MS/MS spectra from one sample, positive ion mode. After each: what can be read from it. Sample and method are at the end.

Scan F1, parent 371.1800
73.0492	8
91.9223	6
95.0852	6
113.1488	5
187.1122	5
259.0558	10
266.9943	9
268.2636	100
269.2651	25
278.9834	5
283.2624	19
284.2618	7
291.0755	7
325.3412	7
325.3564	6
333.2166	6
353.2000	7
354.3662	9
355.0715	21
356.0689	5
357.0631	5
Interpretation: Likely siloxane background ion. A better scan would help confirm this. tR 8.6 min.

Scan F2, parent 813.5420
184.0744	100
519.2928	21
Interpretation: Likely siloxane background ion. A better scan would help confirm this. tR 10.1 min.

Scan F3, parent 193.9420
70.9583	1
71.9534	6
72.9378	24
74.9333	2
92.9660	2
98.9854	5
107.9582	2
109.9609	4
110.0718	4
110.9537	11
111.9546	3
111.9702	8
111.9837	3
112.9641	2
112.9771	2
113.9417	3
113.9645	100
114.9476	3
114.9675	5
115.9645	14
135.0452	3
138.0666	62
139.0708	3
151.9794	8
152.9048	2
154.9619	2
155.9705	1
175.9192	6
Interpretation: Likely inorganic or metal-containing ion. tR 11.7 min.

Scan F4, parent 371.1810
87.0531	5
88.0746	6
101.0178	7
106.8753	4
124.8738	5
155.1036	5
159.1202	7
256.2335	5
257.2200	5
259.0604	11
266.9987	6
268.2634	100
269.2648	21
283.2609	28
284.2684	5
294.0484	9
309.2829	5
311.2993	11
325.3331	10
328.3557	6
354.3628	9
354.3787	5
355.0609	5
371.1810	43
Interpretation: Likely siloxane background ion. A better scan would help confirm this. tR 8.5 min.

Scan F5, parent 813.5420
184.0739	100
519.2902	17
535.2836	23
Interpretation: Likely siloxane background ion. A better scan would help confirm this. tR 10.1 min.

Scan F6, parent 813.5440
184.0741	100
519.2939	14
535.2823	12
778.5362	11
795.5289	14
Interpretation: Likely siloxane background ion. A better scan would help confirm this. tR 10.1 min.

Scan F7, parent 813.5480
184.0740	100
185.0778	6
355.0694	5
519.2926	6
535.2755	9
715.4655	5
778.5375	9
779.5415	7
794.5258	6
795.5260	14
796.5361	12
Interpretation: Likely siloxane background ion. A better scan would help confirm this. tR 10.0 min.

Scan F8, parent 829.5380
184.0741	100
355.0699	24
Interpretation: Likely siloxane background ion. A better scan would help confirm this. tR 9.6 min.

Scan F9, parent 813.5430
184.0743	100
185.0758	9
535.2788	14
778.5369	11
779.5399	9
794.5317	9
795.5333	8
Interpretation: Likely siloxane background ion. A better scan would help confirm this. tR 10.2 min.

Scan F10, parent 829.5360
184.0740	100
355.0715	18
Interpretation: Likely siloxane background ion. A better scan would help confirm this. tR 9.6 min.

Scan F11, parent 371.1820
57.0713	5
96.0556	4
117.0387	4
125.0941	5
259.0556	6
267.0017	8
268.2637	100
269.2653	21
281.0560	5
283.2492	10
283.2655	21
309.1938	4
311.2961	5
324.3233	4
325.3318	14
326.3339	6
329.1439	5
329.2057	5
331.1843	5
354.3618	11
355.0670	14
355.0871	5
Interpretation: Likely siloxane background ion. A better scan would help confirm this. tR 8.6 min.

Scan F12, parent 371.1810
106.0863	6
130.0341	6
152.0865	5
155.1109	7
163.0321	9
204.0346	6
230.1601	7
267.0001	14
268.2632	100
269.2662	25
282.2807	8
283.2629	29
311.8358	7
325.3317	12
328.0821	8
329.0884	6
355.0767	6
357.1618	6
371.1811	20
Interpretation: Likely siloxane background ion. A better scan would help confirm this. tR 8.5 min.

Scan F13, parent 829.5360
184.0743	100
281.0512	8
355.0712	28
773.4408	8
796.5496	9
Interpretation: Likely siloxane background ion. A better scan would help confirm this. tR 9.7 min.

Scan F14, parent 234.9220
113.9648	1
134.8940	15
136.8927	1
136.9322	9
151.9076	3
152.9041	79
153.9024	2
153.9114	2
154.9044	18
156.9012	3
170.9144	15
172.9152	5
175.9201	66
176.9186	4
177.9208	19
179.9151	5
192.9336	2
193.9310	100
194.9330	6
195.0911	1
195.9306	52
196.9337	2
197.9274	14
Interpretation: Likely inorganic or metal-containing ion. tR 11.7 min.

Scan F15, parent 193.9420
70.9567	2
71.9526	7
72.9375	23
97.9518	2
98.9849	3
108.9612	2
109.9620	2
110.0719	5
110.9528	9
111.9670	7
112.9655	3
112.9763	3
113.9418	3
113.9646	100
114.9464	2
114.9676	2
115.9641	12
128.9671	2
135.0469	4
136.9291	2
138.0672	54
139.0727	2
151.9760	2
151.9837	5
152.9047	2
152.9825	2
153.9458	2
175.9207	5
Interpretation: Likely inorganic or metal-containing ion. tR 11.7 min.

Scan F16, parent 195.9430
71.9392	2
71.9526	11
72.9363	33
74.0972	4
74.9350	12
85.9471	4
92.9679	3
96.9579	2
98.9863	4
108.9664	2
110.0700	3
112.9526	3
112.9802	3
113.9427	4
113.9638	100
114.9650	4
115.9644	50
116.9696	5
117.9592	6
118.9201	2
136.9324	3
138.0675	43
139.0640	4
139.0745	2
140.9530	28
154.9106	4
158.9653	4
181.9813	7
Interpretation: Likely inorganic or metal-containing ion. tR 11.7 min.

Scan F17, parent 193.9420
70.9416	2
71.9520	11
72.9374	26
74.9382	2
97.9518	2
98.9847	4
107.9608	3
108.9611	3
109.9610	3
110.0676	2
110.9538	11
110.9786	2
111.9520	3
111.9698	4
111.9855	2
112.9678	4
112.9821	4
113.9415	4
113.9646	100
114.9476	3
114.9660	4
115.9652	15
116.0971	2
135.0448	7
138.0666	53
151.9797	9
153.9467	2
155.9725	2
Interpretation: Likely inorganic or metal-containing ion. tR 11.7 min.

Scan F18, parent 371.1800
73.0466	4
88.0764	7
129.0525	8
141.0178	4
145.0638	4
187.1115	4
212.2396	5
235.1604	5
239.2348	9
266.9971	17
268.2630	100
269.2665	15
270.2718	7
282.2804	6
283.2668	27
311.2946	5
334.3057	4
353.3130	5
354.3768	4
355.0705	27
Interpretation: Likely siloxane background ion. A better scan would help confirm this. tR 8.6 min.

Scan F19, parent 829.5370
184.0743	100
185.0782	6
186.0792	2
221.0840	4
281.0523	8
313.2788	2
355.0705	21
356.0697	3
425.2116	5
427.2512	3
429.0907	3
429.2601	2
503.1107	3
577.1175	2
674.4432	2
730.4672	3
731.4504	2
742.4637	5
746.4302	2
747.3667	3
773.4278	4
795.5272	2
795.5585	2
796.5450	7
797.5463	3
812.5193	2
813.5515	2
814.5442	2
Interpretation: Likely siloxane background ion. tR 9.7 min.

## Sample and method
Species: Camellia sinensis
Study design: Interlaboratory comparison of untargeted mass spectrometry data on green tea samples. Tea samples were each analysed in triplicate to assess sources of variability between labs and instruments.
Material: green tea
Study: Interlaboratory Comparison of Untargeted Mass Spectrometry Data Uncovers Underlying Causes for Variability
Accession: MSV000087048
